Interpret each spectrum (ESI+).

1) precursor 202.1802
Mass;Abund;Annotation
202.180;1000;C11H24NO2+ precursor
102.091;328;C5H12NO+
62.060;122;C2H8NO+
Result: Tentatively 4-Hydroxy-1-(2-hydroxyethyl)-2,2,6,6-tetramethylpiperidine, CC1(C)CC(O)CC(C)(C)N1CCO (C11H23NO2, [M+H]+).
Ranked candidates for C11H23NO2 [M+H]+: 0.57 4-Hydroxy-1-(2-hydroxyethyl)-2,2,6,6-tetramethylpiperidine, CC1(C)CC(O)CC(C)(C)N1CCO | 0.43 none of these

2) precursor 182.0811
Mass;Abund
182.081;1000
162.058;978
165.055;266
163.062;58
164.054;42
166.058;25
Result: The ion is C9H12NO3+.

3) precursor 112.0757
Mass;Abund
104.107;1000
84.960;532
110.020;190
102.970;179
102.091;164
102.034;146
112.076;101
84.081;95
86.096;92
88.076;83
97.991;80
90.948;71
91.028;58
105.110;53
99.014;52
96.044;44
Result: Tentative composition C6H10NO+. Some main peaks are unassigned, so the spectrum may be mixed.

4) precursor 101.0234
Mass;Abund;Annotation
73.028;1000;C3H5O2+ (loss of CO)
55.018;500;C3H3O+ (loss of CH2O2)
101.023;173;C4H5O3+ precursor
Result: The ion is C4H5O3+.
Ranked candidates: 0.30 Succinic acid, O=C(O)CCC(=O)O as [M+H-H2O]+ | 0.06 Succinic anhydride, O=C1CCC(=O)O1 as [M+H]+ | 0.64 none of these

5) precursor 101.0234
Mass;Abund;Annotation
73.028;1000;C3H5O2+ (loss of CO)
55.018;453;C3H3O+ (loss of CH2O2)
101.023;157;C4H5O3+ precursor
Result: The ion is C4H5O3+.
Ranked candidates: 0.30 Succinic acid, O=C(O)CCC(=O)O as [M+H-H2O]+ | 0.06 Succinic anhydride, O=C1CCC(=O)O1 as [M+H]+ | 0.64 none of these

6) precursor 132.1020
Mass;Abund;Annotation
86.096;1000;C5H12N+ (loss of CH2O2)
122.019;539;
99.003;273;
Result: C6H14NO2+; most likely C6H13NO2 as [M+H]+. No structure assigned. Class: Carboxylic acids and derivatives.
Ranked candidates for C6H13NO2 [M+H]+: 0.30 Leucine, CC(C)CC(N)C(=O)O | 0.13 Isoleucine, CCC(C)C(N)C(=O)O | 0.03 Norleucine, CCCCC(N)C(=O)O | 0.54 none of these

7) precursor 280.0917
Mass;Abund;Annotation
280.092;1000;C8H20NNaO6P+ precursor
221.019;848;C5H11NaO6P+ (piece *CCOP(=O)([O-])OCC(O)CO)
104.107;569;C5H14NO+ choline
Result: Best structure, with high confidence: Glycero-3-phosphocholine, C[N+](C)(C)CCOP(=O)([O-])OCC(O)CO (C8H20NO6P, [M+Na]+).
Ranked candidates for C8H20NO6P [M+Na]+: 0.92 Glycero-3-phosphocholine, C[N+](C)(C)CCOP(=O)([O-])OCC(O)CO | 0.04 beta-glycerylphosphocholine, C[N+](C)(C)CCOP(=O)([O-])OC(CO)CO | 0.04 none of these

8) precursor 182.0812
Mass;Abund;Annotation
136.076;1000;C8H10NO+ tyrosine immonium
165.055;474;C9H9O3+ (loss of NH3)
123.044;330;C7H7O2+ (loss of C2H5NO)
Result: Best structure, with high confidence: Tyrosine, NC(Cc1ccc(O)cc1)C(=O)O (C9H11NO3, [M+H]+).
Ranked candidates for C9H11NO3 [M+H]+: 0.93 Tyrosine, NC(Cc1ccc(O)cc1)C(=O)O | 0.07 none of these

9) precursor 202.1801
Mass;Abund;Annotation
202.180;1000;C11H24NO2+ precursor
102.091;327;C5H12NO+
62.060;128;C2H8NO+
Result: Tentatively 4-Hydroxy-1-(2-hydroxyethyl)-2,2,6,6-tetramethylpiperidine, CC1(C)CC(O)CC(C)(C)N1CCO (C11H23NO2, [M+H]+).
Ranked candidates for C11H23NO2 [M+H]+: 0.70 4-Hydroxy-1-(2-hydroxyethyl)-2,2,6,6-tetramethylpiperidine, CC1(C)CC(O)CC(C)(C)N1CCO | 0.30 none of these

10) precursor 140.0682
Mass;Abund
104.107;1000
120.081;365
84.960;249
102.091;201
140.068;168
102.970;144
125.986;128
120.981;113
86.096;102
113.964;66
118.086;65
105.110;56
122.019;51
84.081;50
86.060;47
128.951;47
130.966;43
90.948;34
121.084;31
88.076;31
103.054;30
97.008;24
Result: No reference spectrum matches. No formula scored well. By mass alone: 84.081 C5H10N+.

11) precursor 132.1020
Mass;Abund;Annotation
87.044;1000;C4H7O2+ (loss of C2H7N)
122.019;962;
86.096;799;C5H12N+ (loss of CH2O2)
99.003;529;
114.091;319;C6H12NO+ (loss of H2O)
Result: C6H14NO2+; most likely C6H13NO2 as [M+H]+. No structure assigned.
Ranked candidates for C6H13NO2 [M+H]+: 0.35 2-(ethylamino)-2-methylpropanoic acid, CCNC(C)(C)C(=O)O | 0.65 none of these

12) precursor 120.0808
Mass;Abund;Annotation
120.081;1000;C8H10N+ precursor
103.054;381;C8H7+ (loss of NH3)
93.070;98;C7H9+ (loss of HCN)
Result: The ion is C8H10N+. Possibly formed in the source.

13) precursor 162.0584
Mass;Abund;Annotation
116.053;1000;C5H10NS+ (loss of CH2O2)
90.037;411;C3H8NS+ (loss of C3H4O2)
162.058;393;C6H12NO2S+ precursor
Result: C6H12NO2S+; most likely C6H11NO2S as [M+H]+. No structure assigned.

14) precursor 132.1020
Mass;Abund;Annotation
86.096;1000;C5H12N+ (loss of CH2O2)
122.019;393;
99.003;207;
Result: C6H14NO2+; most likely C6H13NO2 as [M+H]+. No structure assigned.
Ranked candidates for C6H13NO2 [M+H]+: 0.30 Leucine, CC(C)CC(N)C(=O)O | 0.13 Isoleucine, CCC(C)C(N)C(=O)O | 0.03 Norleucine, CCCCC(N)C(=O)O | 0.54 none of these

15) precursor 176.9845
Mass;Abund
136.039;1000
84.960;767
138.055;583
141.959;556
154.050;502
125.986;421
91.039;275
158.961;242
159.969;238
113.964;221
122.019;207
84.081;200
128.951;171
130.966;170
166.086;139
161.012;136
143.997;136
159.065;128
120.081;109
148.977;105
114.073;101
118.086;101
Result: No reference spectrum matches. No formula scored well.

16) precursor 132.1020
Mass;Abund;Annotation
86.096;1000;C5H12N+ (loss of CH2O2)
122.019;607;
99.003;292;
Result: C6H14NO2+; most likely C6H13NO2 as [M+H]+. No structure assigned. Class: Carboxylic acids and derivatives.
Ranked candidates for C6H13NO2 [M+H]+: 0.30 Leucine, CC(C)CC(N)C(=O)O | 0.13 Isoleucine, CCC(C)C(N)C(=O)O | 0.03 Norleucine, CCCCC(N)C(=O)O | 0.54 none of these

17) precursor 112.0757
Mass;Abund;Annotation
84.044;1000;C4H6NO+ (loss of C2H4)
112.075;892;C6H10NO+ precursor
70.942;790;
Result: The ion is C6H10NO+. Possibly formed in the source.

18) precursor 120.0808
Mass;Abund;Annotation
120.081;1000;C8H10N+ precursor
103.054;382;C8H7+ (loss of NH3)
93.070;99;C7H9+ (loss of HCN)
Result: The ion is C8H10N+. Possibly formed in the source.

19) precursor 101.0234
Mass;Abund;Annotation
73.028;1000;C3H5O2+ (loss of CO)
55.018;384;C3H3O+ (loss of CH2O2)
101.023;162;C4H5O3+ precursor
Result: The ion is C4H5O3+.
Ranked candidates: 0.30 Succinic acid, O=C(O)CCC(=O)O as [M+H-H2O]+ | 0.06 Succinic anhydride, O=C1CCC(=O)O1 as [M+H]+ | 0.64 none of these

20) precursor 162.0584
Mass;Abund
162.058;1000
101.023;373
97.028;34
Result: The ion is C6H12NO2S+. This scan alone may not settle the call.

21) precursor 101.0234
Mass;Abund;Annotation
73.028;1000;C3H5O2+ (loss of CO)
55.018;493;C3H3O+ (loss of CH2O2)
101.023;160;C4H5O3+ precursor
Result: The ion is C4H5O3+.
Ranked candidates: 0.30 Succinic acid, O=C(O)CCC(=O)O as [M+H-H2O]+ | 0.06 Succinic anhydride, O=C1CCC(=O)O1 as [M+H]+ | 0.64 none of these

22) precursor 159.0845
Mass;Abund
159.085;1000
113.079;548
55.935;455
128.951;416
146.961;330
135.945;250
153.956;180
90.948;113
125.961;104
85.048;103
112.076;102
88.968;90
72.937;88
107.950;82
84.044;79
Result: The ion is C7H12NO3+. What was isolated is the M+1 isotope of that ion.
